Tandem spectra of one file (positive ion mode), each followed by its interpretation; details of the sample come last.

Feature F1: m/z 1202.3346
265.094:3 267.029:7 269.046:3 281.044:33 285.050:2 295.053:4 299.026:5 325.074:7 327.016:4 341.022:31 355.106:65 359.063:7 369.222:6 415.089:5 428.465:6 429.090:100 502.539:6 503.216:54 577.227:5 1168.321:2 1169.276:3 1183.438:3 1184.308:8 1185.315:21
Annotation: Likely siloxane background ion. A better scan would help confirm this. Estimated probability 0.93. It comes off at 26.0 min.

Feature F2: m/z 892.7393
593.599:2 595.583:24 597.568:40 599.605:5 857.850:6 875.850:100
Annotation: Ion formula probably C57H98NO6+. A better scan would help confirm this. Some main peaks are unassigned, so the spectrum may be mixed. It comes off at 26.0 min.

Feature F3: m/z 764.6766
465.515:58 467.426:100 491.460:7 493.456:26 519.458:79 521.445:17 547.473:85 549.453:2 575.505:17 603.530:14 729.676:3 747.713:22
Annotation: Ion formula C47H90NO6+; adduct and structure open. It comes off at 26.1 min.

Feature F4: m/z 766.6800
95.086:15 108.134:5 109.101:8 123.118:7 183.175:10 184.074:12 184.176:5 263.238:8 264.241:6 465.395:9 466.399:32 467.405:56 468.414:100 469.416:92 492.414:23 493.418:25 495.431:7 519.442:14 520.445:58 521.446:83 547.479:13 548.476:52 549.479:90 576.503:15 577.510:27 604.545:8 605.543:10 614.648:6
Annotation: Ion formula probably C47H90NO6+. What was isolated is the M+2 isotope of that ion. It comes off at 26.1 min.

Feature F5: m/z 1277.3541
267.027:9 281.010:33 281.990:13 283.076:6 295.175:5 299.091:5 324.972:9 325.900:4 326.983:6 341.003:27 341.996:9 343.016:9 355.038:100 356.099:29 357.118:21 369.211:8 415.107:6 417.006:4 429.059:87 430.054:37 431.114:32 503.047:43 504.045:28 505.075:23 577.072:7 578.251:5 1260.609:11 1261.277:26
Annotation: Likely siloxane background ion. A better scan would help confirm this. Estimated probability 0.93. It comes off at 26.1 min.

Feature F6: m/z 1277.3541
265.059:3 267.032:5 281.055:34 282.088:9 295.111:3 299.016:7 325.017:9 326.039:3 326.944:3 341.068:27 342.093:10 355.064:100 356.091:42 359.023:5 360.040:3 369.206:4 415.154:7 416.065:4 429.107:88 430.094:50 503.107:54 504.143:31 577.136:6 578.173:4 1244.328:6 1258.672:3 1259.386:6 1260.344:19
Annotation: Likely siloxane background ion. A better scan would help confirm this. Estimated probability 0.93. It comes off at 26.1 min.

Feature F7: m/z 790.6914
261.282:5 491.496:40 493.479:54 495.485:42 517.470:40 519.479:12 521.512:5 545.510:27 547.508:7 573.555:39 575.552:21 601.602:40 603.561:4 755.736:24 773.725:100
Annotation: Ion formula probably C49H92NO6+. A better scan would help confirm this. It comes off at 26.2 min.

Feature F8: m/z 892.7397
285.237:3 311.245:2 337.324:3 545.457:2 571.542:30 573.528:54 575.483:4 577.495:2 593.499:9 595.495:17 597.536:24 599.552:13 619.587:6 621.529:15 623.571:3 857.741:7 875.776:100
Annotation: Ion formula probably C57H98NO6+. It comes off at 26.3 min.

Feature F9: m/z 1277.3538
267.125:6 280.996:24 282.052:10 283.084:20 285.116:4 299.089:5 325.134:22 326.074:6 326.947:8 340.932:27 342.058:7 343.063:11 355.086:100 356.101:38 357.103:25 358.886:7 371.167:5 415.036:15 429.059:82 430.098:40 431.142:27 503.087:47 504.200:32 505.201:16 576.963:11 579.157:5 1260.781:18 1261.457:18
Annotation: Likely siloxane background ion. A better scan would help confirm this. Estimated probability 0.93. It comes off at 26.3 min.

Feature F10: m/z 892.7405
285.251:3 293.235:3 311.295:6[C20H39O2+] 317.221:4 337.293:2 545.561:4 547.524:100[C40H67+] 571.520:11 573.530:37[C41H67N+•] 575.554:2 577.591:3 593.518:7 595.520:11 597.517:8 599.648:2 601.594:3 619.567:15[C40H75O4+] 621.540:10 647.558:12[C41H75O5+] 857.786:5 875.774:68
Annotation: Ion formula probably C57H98NO6+. Likely class: Glycerolipids. A better scan would help confirm this. Estimated probability 0.84. It comes off at 26.4 min.

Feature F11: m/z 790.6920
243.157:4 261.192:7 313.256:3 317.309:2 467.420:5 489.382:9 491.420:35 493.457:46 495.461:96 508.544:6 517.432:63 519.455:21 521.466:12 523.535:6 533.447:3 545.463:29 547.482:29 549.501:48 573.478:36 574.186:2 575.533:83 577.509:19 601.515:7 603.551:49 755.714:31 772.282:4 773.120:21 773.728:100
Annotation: Ion formula probably C49H92NO6+. It comes off at 26.4 min.

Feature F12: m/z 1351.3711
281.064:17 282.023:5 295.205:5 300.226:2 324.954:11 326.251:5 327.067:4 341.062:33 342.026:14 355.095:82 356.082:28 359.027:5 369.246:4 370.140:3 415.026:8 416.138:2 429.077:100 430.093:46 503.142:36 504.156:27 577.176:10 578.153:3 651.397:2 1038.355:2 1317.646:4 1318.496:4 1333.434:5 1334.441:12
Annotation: Likely siloxane background ion. A better scan would help confirm this. Estimated probability 0.93. It comes off at 26.4 min.

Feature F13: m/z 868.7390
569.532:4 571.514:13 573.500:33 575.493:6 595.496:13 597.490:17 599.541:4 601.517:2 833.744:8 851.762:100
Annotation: Ion formula probably C55H98NO6+. A better scan would help confirm this. Some main peaks are unassigned, so the spectrum may be mixed. It comes off at 26.5 min.

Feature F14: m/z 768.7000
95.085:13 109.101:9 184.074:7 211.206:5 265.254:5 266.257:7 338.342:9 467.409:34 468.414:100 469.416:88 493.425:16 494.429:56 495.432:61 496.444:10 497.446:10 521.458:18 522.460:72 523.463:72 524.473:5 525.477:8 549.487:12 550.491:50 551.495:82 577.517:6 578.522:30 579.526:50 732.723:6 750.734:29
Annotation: Ion formula probably C47H92NO6+. What was isolated is the M+2 isotope of that ion. It comes off at 26.7 min.

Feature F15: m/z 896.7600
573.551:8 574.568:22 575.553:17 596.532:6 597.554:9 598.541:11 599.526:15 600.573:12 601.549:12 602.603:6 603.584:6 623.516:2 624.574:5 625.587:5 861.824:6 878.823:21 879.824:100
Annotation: Ion formula probably C57H100NO6+. What was isolated is the M+2 isotope of that ion. It comes off at 26.7 min.

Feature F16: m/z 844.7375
545.572:13 547.544:62[C37H71O2+] 549.539:4 573.549:32[C38H71NO2+•] 599.586:36 601.576:10[C37H77O5+] 809.815:8 827.801:100 828.434:3
Annotation: Ion formula probably C53H98NO6+. Estimated probability 0.65. It comes off at 26.8 min.

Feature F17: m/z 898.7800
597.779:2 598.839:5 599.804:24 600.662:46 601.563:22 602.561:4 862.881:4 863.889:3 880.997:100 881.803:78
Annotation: Ion formula probably C57H102NO6+. What was isolated is the M+2 isotope of that ion. It comes off at 26.9 min.

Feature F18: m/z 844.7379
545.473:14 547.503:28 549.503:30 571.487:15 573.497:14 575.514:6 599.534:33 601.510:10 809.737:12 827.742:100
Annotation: Ion formula C53H98NO6+; adduct and structure open. A better scan would help confirm this. It comes off at 26.9 min.

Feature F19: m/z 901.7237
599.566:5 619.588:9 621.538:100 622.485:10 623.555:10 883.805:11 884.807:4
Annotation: Ion formula probably C57H98NaO6+. It comes off at 26.9 min.

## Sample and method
Acquired on: LTQ Velos ETD
Run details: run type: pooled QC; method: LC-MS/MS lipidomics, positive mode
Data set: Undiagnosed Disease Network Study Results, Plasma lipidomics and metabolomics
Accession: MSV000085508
